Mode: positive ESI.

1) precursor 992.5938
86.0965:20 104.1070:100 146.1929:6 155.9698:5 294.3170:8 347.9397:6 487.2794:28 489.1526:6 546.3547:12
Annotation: Small ions: 104.1070 C5H14NO+, 86.0965 C5H12N+. It comes off at 7.1 min.

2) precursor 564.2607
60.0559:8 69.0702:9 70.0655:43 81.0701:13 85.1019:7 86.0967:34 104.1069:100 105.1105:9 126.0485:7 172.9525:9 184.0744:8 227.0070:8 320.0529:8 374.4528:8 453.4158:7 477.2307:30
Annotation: Small ions: 104.1069 C5H14NO+, 86.0967 C5H12N+, 81.0701 C6H9+, 70.0655 C4H8N+, 69.0702 C5H9+. It comes off at 7.1 min.

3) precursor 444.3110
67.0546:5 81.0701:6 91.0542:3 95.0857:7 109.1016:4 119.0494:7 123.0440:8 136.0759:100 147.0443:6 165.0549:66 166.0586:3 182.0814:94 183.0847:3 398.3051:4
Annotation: Tentatively the lipid FA 18:2 amide of tyrosine (C27H41NO4, [M+H]+). It comes off at 7.1 min.
Fragment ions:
  m/z 398.3051 C26H40NO2+
  m/z 182.0814 C9H12NO3+
  m/z 165.0549 C9H9O3+
  m/z 147.0443 C9H7O2+
  m/z 136.0759 C8H10NO+
  m/z 123.0440 C7H7O2+
  m/z 119.0494 C8H7O+
  m/z 95.0857 C7H11+
  m/z 81.0701 C6H9+
  m/z 67.0546 C5H7+

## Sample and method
Species: Mus musculus
Acquired on: Q Exactive
Preparation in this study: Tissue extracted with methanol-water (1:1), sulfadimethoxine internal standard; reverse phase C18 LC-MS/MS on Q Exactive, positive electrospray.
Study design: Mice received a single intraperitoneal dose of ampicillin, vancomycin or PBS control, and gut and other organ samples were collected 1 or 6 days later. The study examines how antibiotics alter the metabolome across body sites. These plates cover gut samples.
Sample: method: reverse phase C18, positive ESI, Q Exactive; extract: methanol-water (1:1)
Data set: ABX 3D Mouse Plates 1-16
Tags: 3DMouse
MassIVE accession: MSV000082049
